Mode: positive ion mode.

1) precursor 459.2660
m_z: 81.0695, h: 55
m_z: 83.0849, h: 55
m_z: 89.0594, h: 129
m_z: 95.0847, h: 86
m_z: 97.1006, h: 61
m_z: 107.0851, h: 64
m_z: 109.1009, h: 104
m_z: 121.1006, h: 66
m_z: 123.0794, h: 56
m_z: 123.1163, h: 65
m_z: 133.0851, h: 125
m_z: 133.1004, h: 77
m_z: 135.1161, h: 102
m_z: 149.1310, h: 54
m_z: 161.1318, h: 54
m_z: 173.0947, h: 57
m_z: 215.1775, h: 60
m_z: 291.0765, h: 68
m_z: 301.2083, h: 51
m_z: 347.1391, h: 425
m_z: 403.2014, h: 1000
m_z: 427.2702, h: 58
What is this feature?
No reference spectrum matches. Formula: undetermined. Precursor loses C4H8 to 403.2014. Fragments with one fitting formula: 161.1318 C12H17+, 135.1161 C10H15+, 133.1004 C10H13+, 133.0851 C6H13O3+, 123.1163 C9H15+, 121.1006 C9H13+, 109.1009 C8H13+, 107.0851 C8H11+, 97.1006 C7H13+, 95.0847 C7H11+, 89.0594 C4H9O2+, 83.0849 C6H11+, 81.0695 C6H9+. Retention time: 651 s.

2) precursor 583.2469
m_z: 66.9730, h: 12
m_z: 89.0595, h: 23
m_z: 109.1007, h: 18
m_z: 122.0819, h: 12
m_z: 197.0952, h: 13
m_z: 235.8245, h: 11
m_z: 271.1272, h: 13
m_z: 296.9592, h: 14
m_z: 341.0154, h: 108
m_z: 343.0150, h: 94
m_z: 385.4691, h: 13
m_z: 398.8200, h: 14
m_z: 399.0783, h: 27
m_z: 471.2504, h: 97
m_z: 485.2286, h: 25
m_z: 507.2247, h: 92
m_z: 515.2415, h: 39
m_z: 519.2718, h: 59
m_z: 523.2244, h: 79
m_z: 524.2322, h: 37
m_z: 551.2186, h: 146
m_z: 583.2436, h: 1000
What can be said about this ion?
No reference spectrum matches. Formula: undetermined. Precursor loses CH4O to 551.2186, C2H4O2 to 523.2244. Fragments with one fitting formula: 109.1007 C8H13+, 89.0595 C4H9O2+. Often a marker: 89.0595 (polyethylene glycol unit); isomers are possible. Retention time: 678 s.

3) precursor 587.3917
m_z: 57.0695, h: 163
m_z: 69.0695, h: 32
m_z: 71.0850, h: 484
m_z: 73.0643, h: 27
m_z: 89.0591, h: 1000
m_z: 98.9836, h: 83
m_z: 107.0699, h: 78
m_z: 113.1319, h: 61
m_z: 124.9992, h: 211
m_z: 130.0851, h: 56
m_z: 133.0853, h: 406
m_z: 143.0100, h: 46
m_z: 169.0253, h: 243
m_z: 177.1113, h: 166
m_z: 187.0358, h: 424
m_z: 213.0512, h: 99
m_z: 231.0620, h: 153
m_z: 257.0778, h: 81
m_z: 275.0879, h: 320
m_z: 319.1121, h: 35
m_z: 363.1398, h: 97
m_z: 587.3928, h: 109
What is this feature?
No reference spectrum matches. Ranked ion formulas (unconfirmed): C33H56NaO7+, score 0.37. Fragments with one fitting formula: 133.0853 C6H13O3+, 113.1319 C8H17+, 107.0699 C4H11O3+, 89.0591 C4H9O2+, 71.0850 C5H11+, 57.0695 C4H9+. Often a marker: 133.0853 (polyethylene glycol unit), 89.0591 (polyethylene glycol unit); isomers are possible. Retention time: 685 s.

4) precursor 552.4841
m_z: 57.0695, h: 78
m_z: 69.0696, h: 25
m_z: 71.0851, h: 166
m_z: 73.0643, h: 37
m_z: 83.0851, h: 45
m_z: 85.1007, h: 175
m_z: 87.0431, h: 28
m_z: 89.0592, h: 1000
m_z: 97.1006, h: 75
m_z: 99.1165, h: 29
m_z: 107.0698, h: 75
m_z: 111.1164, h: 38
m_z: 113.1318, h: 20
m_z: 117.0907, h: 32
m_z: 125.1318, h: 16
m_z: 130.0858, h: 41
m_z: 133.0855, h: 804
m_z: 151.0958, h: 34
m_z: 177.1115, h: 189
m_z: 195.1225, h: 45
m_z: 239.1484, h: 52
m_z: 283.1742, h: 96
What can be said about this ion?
Tentatively CCCCCCCCCCCCCCCCCCOCCOCCOCCOCCOCCOCCO or a related isomer (C30H62O7, [M+NH4]+). Likely class: Organooxygen compounds. Retention time: 701 s.
Peak assignments: 283.1742 C12H27O7+ | 239.1484 C10H23O6+ | 195.1225 C8H19O5+ | 107.0698 C4H11O3+ | 97.1006 C7H13+ | 85.1007 C6H13+ | 83.0851 C6H11+ | 71.0851 C5H11+ | 57.0695 C4H9+
Chance of each structure for C30H62O7 [M+NH4]+: CCCCCCCCCCCCCCCCCCOCCOCCOCCOCCOCCOCCO 0.66 | other 0.34

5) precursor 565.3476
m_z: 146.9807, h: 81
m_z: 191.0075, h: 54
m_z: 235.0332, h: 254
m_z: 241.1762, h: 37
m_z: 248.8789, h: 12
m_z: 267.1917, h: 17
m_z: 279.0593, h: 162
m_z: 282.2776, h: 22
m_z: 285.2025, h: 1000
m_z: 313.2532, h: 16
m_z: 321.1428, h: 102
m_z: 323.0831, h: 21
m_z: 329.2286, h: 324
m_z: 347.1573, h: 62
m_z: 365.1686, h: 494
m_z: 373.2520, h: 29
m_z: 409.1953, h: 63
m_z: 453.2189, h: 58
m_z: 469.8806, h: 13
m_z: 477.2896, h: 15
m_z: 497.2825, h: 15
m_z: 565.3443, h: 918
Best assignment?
Likely formula C26H55O9P ([M+Na]+, ion C26H55NaO9P+). Retention time: 730 s.
Peak assignments: 565.3443 C26H55NaO9P+ precursor | 409.1953 C16H35NaO8P+ | 365.1686 C14H31NaO7P+ | 347.1573 C14H29NaO6P+ | 329.2286 C16H34NaO5+ | 321.1428 C12H27NaO6P+ | 285.2025 C14H30NaO4+ | 279.0593 C8H17NaO7P+ | 235.0332 C6H13NaO6P+ | 191.0075 C4H9NaO5P+ | 146.9807 C2H5NaO4P+

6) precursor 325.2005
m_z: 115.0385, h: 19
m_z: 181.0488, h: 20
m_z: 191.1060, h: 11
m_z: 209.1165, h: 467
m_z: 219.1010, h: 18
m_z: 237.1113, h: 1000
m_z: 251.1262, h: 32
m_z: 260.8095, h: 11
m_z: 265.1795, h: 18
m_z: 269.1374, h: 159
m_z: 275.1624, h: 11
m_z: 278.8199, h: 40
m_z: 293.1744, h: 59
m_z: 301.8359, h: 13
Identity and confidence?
Likely formula C18H28O5 ([M+H]+, ion C18H29O5+). A better scan would help confirm this. Retention time: 847 s.
Peak assignments: 293.1744 C17H25O4+ loss of CH4O | 269.1374 C14H21O5+ loss of C4H8 | 237.1113 C13H17O4+ loss of C5H12O | 209.1165 C12H17O3+

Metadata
Source given for the study: environmental samples
Mass spectrometer: LTQ Orbitrap Elite
Study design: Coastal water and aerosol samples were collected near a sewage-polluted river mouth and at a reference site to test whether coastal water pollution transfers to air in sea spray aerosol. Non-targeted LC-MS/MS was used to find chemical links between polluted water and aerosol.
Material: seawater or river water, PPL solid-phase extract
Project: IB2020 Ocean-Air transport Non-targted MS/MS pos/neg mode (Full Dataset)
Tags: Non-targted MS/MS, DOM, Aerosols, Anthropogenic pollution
